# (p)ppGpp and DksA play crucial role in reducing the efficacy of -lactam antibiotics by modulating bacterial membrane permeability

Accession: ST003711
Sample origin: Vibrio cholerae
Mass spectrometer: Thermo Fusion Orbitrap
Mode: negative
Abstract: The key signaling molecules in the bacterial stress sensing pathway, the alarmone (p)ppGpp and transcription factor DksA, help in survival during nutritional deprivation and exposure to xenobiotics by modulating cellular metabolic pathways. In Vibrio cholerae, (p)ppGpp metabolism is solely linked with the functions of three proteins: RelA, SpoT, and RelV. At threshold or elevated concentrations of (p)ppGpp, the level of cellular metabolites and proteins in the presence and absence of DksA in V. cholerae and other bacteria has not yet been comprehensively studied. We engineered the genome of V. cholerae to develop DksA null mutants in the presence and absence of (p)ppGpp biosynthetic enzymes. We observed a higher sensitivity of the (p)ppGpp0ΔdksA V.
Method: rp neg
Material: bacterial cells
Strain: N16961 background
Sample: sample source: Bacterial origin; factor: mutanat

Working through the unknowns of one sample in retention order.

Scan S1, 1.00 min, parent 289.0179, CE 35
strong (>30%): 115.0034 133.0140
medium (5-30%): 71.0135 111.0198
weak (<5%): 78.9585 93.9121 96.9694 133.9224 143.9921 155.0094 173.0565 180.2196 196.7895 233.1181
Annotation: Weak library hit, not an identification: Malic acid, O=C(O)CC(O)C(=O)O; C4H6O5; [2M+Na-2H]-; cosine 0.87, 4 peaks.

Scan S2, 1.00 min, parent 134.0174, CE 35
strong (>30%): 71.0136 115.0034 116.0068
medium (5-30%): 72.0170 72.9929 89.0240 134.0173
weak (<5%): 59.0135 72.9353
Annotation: Likely Malic acid, O=C(O)CC(O)C(=O)O (C4H6O5, [M-H]-). What was isolated is the M+1 isotope of that ion.

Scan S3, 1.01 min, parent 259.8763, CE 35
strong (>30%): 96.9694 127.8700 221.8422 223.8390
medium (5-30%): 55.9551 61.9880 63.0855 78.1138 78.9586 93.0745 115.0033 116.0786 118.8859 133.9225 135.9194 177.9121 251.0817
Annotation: Reads as inorganic or metal-containing ion.

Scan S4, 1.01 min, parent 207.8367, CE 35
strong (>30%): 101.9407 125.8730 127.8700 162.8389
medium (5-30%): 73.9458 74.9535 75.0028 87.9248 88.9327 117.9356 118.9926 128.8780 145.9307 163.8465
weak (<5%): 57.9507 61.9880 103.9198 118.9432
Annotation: Reads as inorganic or metal-containing ion. The spectrum may be mixed.

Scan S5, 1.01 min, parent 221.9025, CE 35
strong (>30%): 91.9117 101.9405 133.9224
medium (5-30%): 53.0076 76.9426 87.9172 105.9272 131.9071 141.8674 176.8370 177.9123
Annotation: Reads as inorganic or metal-containing ion.

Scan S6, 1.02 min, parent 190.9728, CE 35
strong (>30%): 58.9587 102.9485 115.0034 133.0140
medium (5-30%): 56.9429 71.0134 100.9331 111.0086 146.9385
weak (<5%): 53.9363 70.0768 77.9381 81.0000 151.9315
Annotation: The ion is C3H5NaO6P-. This ion alone may not settle the call. Much of the strong signal is not assigned to this ion. The spectrum may be mixed.

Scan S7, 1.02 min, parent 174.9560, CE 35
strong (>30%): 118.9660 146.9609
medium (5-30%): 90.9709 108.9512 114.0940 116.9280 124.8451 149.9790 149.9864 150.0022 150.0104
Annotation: Probably not a sample metabolite as such: calcium adduct ion, CaC3H3O6-.

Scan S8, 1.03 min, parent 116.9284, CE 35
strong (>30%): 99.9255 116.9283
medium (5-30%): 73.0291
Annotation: Reads as inorganic or metal-containing ion.

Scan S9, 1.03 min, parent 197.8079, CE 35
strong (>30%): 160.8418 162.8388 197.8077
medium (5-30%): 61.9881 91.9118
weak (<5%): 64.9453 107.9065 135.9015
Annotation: Reads as inorganic or metal-containing ion. This scan alone may not settle the call.

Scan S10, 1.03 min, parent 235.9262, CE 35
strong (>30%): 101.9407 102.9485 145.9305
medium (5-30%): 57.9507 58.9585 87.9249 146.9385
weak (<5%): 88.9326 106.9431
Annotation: Reads as inorganic or metal-containing ion.

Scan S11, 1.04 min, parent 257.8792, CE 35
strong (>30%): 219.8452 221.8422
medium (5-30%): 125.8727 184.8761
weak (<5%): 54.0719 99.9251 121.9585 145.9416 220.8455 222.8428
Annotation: Reads as inorganic or metal-containing ion. The spectrum may be mixed.

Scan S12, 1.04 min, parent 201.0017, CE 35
strong (>30%): 71.0134 [C3H3O2-] 115.0034 [C4H3O4- (loss of CH3NaO3)] 133.0140 [C4H5O5- (loss of CHNaO2)] 164.8358
medium (5-30%): 50.0268 71.0155 88.0937 118.9512 151.1097 156.9074 166.8212 166.8328 188.1699
Annotation: Likely Malic acid, O=C(O)CC(O)C(=O)O (C4H6O5, [M-H+HCOONa]-). This ion alone may not settle the call.

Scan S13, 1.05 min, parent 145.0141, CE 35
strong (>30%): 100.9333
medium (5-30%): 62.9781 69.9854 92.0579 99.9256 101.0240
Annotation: The ion is C5H5O5-. Much of the strong signal is not assigned to this ion.

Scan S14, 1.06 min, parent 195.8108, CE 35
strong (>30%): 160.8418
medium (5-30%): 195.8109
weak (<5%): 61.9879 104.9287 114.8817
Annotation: Reads as inorganic or metal-containing ion.

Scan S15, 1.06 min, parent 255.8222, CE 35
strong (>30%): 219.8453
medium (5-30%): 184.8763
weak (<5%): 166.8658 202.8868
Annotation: Reads as inorganic or metal-containing ion.

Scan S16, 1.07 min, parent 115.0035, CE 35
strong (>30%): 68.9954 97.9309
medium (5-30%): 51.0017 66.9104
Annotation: The ion is C4H3O4-. This scan alone may not settle the call. Much of the strong signal is not assigned to this ion.

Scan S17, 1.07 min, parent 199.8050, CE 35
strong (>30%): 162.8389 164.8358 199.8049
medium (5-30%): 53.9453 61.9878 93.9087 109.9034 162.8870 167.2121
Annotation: Reads as inorganic or metal-containing ion.

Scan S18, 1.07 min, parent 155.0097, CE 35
strong (>30%): 111.0198 [C4H3N2O2- (loss of CO2)]
medium (5-30%): 78.9586 96.9691
weak (<5%): 61.0871 69.9461
Annotation: Tentatively Orotic acid, O=C(O)c1cc(O)nc(O)n1 (C5H4N2O4, [M-H]-).
Structure candidates for C5H4N2O4 [M-H]-, most likely first: 51% Orotic acid, O=C(O)c1cc(O)nc(O)n1; 49% not listed

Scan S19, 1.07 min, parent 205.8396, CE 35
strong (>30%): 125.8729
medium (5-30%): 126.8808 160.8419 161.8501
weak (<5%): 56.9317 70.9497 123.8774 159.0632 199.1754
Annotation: Reads as inorganic or metal-containing ion.

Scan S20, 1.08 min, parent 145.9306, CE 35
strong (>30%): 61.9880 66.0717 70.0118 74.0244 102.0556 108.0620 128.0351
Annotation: Reads as inorganic or metal-containing ion. This scan alone may not settle the call.

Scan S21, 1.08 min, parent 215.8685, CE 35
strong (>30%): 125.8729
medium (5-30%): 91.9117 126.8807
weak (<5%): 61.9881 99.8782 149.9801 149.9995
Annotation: Reads as inorganic or metal-containing ion.

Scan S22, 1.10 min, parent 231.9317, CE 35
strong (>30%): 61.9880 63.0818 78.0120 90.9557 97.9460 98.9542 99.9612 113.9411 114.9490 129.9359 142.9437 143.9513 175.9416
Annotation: Reads as inorganic or metal-containing ion.

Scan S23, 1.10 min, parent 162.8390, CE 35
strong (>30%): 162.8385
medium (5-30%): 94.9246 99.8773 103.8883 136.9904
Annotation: Reads as inorganic or metal-containing ion.

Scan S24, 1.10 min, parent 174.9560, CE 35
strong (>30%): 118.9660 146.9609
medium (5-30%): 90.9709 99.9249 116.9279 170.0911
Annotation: Probably not a sample metabolite as such: calcium adduct ion, CaC3H3O6-.

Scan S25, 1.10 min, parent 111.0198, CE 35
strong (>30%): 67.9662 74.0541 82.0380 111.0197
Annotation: Ion formula probably C4H3N2O2-. This scan alone may not settle the call. Much of the strong signal is not assigned to this ion.
